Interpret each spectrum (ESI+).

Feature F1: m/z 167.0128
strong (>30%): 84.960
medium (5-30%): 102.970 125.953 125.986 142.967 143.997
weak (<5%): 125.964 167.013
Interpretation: Likely inorganic or metal-containing ion. RT 402 s.

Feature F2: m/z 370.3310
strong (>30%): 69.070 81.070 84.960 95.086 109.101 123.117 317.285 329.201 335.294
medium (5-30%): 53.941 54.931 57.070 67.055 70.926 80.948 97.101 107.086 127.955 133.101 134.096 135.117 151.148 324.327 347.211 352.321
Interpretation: A weak lead: FA 22:2;O, C22H40O3, [M+NH4]+. RT 403 s.
Fragment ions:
- 57.070 C4H9+
- 67.055 C5H7+
- 69.070 C5H9+
- 81.070 C6H9+
- 95.086 C7H11+
- 97.101 C7H13+
- 107.086 C8H11+
- 109.101 C8H13+
- 123.117 C9H15+
- 133.101 C10H13+
- 135.117 C10H15+
- 151.148 C11H19+
- 317.285 C22H37O+ (loss of 2 H2O + NH3)
- 324.327 C21H42NO+ (loss of CH2O2)
- 335.294 C22H39O2+ (loss of H2O + NH3)
- 352.321 C22H42NO2+ (loss of H2O)

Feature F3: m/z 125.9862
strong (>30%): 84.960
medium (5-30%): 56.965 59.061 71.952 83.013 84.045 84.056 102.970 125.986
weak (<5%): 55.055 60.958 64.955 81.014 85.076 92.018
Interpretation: Likely inorganic or metal-containing ion. A better scan would help confirm this. RT 410 s.

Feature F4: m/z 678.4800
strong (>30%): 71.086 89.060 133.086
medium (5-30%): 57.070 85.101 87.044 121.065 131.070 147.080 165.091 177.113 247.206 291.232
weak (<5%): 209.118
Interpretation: [M+NH4]+ of C35H64O11; a weak lead is CC(C)CCCCCCc1ccc(OCCOCCOCCOCCOCCOCCOCCOCCOCCOCCO)cc1 or something close to it. RT 411 s.
Possible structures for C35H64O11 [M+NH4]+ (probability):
- CCCCCCCCCc1ccc(OCCOCCOCCOCCOCCOCCOCCOCCOCCOCCO)cc1: 0.29
- CCCCCCC(C)(C)c1ccc(OCCOCCOCCOCCOCCOCCOCCOCCOCCOCCO)cc1: 0.14
- CC(C)C(C)CC(C)(C)c1ccc(OCCOCCOCCOCCOCCOCCOCCOCCOCCOCCO)cc1: 0.06
- CC(C)CCCCCCc1ccc(OCCOCCOCCOCCOCCOCCOCCOCCOCCOCCO)cc1: 0.03
- not listed: 0.48
Fragment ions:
- 57.070 C4H9+
- 71.086 C5H11+
- 85.101 C6H13+
- 87.044 C4H7O2+
- 89.060 C4H9O2+
- 121.065 C8H9O+
- 131.070 C6H11O3+
- 133.086 C6H13O3+
- 147.080 C10H11O+
- 165.091 C10H13O2+
- 177.113 C8H17O4+
- 247.206 C17H27O+
- 291.232 C19H31O2+

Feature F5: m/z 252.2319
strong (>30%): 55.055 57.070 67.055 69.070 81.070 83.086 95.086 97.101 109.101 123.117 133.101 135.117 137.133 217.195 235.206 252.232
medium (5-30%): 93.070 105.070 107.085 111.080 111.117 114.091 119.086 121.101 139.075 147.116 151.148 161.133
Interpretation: A weak lead: FA 16:2 amide, C16H29NO, [M+H]+. RT 403 s.
Fragment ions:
- 55.055 C4H7+ (loss of C12H23NO)
- 57.070 C4H9+ (loss of C12H21NO)
- 67.055 C5H7+ (loss of C11H23NO)
- 69.070 C5H9+ (loss of C11H21NO)
- 81.070 C6H9+ (loss of C10H21NO)
- 83.086 C6H11+ (loss of C10H19NO)
- 93.070 C7H9+ (loss of C9H21NO)
- 95.086 C7H11+ (loss of C9H19NO)
- 97.101 C7H13+ (loss of C9H17NO)
- 105.070 C8H9+ (loss of C8H21NO)
- 107.085 C8H11+ (loss of C8H19NO)
- 109.101 C8H13+ (loss of C8H17NO)
- 111.080 C7H11O+ (loss of C9H19N)
- 111.117 C8H15+ (loss of C8H15NO)
- 114.091 C6H12NO+ (loss of C10H18)
- 119.086 C9H11+ (loss of C7H19NO)
- 121.101 C9H13+ (loss of C7H17NO)
- 123.117 C9H15+ (loss of C7H15NO)
- 133.101 C10H13+ (loss of C6H17NO)
- 135.117 C10H15+ (loss of C6H15NO)
- 137.133 C10H17+ (loss of C6H13NO)
- 151.148 C11H19+ (loss of C5H11NO)
- 217.195 C16H25+ (loss of H2O + NH3)
- 235.206 C16H27O+ (loss of NH3)
- 252.232 C16H30NO+ (precursor)

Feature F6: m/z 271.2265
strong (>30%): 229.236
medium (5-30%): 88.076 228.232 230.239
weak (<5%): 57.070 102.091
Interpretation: Composition C16H31O3+; not identified further. A better scan would help confirm this. Some main peaks are unassigned, so the spectrum may be mixed. RT 407 s.

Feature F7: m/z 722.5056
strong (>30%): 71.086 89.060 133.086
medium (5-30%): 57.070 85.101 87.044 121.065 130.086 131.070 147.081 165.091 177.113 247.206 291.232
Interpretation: [M+NH4]+ of C37H68O12; a weak lead is CCCCCCCCCc1ccc(OCCOCCOCCOCCOCCOCCOCCOCCOCCOCCOCCO)cc1 or something close to it. RT 410 s.
Possible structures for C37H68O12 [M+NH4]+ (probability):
- CCCCCCCCCc1ccc(OCCOCCOCCOCCOCCOCCOCCOCCOCCOCCOCCO)cc1: 0.37
- CCCCCCC(C)(C)c1ccc(OCCOCCOCCOCCOCCOCCOCCOCCOCCOCCOCCO)cc1: 0.11
- CCC(C)CCC(CC)c1ccc(OCCOCCOCCOCCOCCOCCOCCOCCOCCOCCOCCO)cc1: 0.06
- not listed: 0.46
Fragment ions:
- 57.070 C4H9+
- 71.086 C5H11+
- 85.101 C6H13+
- 87.044 C4H7O2+
- 89.060 C4H9O2+
- 121.065 C8H9O+
- 131.070 C6H11O3+
- 133.086 C6H13O3+
- 147.081 C10H11O+
- 165.091 C10H13O2+
- 177.113 C8H17O4+
- 247.206 C17H27O+
- 291.232 C19H31O2+

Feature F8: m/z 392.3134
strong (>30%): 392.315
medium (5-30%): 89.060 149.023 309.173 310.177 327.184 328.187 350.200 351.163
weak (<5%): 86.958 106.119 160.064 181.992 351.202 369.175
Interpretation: Composition C22H43NNaO3+; not identified further. Another ion of the same compound would help confirm this. Some main peaks are unassigned, so the spectrum may be mixed. RT 406 s.

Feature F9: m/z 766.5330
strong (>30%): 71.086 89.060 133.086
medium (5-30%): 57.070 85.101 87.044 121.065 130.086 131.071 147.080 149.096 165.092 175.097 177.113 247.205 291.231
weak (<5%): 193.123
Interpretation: [M+NH4]+ of C39H72O13; a weak lead is CCCCCCCCCc1ccc(OCCOCCOCCOCCOCCOCCOCCOCCOCCOCCOCCOCCO)cc1 or something close to it. RT 410 s.
Possible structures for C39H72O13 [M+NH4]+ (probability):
- CCCCCCCCCc1ccc(OCCOCCOCCOCCOCCOCCOCCOCCOCCOCCOCCOCCO)cc1: 0.33
- CCCCCCC(C)(C)c1ccc(OCCOCCOCCOCCOCCOCCOCCOCCOCCOCCOCCOCCO)cc1: 0.04
- not listed: 0.63
Fragment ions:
- 57.070 C4H9+
- 71.086 C5H11+
- 85.101 C6H13+
- 87.044 C4H7O2+
- 89.060 C4H9O2+
- 121.065 C8H9O+
- 131.071 C6H11O3+
- 133.086 C6H13O3+
- 147.080 C10H11O+
- 149.096 C10H13O+
- 165.092 C10H13O2+
- 175.097 C8H15O4+
- 177.113 C8H17O4+
- 247.205 C17H27O+
- 291.231 C19H31O2+

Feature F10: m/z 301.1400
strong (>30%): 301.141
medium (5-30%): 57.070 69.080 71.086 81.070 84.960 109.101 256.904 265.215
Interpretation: Tentative composition C16H22NaO4+. A better scan would help confirm this. RT 408 s.

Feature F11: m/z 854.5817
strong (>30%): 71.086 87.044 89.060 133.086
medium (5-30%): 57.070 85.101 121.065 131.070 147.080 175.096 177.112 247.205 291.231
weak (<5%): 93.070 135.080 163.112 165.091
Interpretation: [M+NH4]+ of C43H80O15; a weak lead is CCCCCCCCCc1ccc(OCCOCCOCCOCCOCCOCCOCCOCCOCCOCCOCCOCCOCCOCCO)cc1 or something close to it. RT 409 s.
Possible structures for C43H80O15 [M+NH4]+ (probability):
- CCCCCCCCCc1ccc(OCCOCCOCCOCCOCCOCCOCCOCCOCCOCCOCCOCCOCCOCCO)cc1: 0.33
- CCC(C)CCC(CC)c1ccc(OCCOCCOCCOCCOCCOCCOCCOCCOCCOCCOCCOCCOCCOCCO)cc1: 0.06
- CCCCCCC(C)(C)c1ccc(OCCOCCOCCOCCOCCOCCOCCOCCOCCOCCOCCOCCOCCOCCO)cc1: 0.04
- not listed: 0.57
Fragment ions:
- 57.070 C4H9+
- 71.086 C5H11+
- 85.101 C6H13+
- 87.044 C4H7O2+
- 89.060 C4H9O2+
- 121.065 C8H9O+
- 131.070 C6H11O3+
- 133.086 C6H13O3+
- 147.080 C10H11O+
- 175.096 C8H15O4+
- 177.112 C8H17O4+
- 247.205 C17H27O+
- 291.231 C19H31O2+

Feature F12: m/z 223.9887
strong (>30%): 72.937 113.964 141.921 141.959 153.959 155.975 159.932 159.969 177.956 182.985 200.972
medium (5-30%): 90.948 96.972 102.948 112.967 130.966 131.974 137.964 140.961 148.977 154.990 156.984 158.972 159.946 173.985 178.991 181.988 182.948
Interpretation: Likely inorganic or metal-containing ion. RT 404 s.

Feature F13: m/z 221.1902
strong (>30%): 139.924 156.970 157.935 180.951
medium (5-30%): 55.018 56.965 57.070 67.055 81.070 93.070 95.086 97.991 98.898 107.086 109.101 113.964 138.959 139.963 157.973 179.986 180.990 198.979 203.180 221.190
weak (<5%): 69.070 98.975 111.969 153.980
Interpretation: Likely formula C15H24O ([M+H]+, ion C15H25O+). Some main peaks are unassigned, so the spectrum may be mixed. RT 408 s.

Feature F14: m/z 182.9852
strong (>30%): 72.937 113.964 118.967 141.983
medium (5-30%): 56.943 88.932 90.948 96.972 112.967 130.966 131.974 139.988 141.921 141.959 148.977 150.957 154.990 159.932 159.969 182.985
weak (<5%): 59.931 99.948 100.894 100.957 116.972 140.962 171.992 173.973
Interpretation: Likely inorganic or metal-containing ion. RT 405 s.

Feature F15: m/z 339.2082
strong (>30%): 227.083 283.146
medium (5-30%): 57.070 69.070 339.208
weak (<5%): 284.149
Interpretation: Losses from the precursor: C4H8 to 283.146. Low-mass fragments fit 69.070 C5H9+, 57.070 C4H9+. Tentative formulas, best first: C19H32O3P+ 0.22; C20H32ClO2+ 0.11. RT 408 s.

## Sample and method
Sample origin: Mus musculus
MS platform: Q Exactive
Preparation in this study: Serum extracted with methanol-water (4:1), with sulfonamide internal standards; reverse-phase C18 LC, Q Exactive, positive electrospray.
Material: serum
Extract: methanol-water (4:1)
Method: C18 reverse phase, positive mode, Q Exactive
Strain: C57BL/6N
Health: healthy
Treatment: control (no sleep deprivation)
Dataset: ONR Primary - plasma
Keywords: sleep, GNPS, plasma, metabolomics
Accession: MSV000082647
